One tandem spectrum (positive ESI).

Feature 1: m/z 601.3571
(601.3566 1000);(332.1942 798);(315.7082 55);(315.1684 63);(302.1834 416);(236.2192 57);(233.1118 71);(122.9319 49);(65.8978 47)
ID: Ion C30H50N4NaO7+, likely [M+Na]+ of C30H50N4O7; structure open. Another ion of the same compound would help confirm this. Confidence 0.79. tR 233 s.
Annotated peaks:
302.1834 C15H25N3NaO2+
315.1684 C16H24N2NaO3+
332.1942 C16H27N3NaO3+
601.3566 C30H50N4NaO7+ (precursor)

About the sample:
Source given for the study: environmental samples
Acquired on: Q Exactive
Study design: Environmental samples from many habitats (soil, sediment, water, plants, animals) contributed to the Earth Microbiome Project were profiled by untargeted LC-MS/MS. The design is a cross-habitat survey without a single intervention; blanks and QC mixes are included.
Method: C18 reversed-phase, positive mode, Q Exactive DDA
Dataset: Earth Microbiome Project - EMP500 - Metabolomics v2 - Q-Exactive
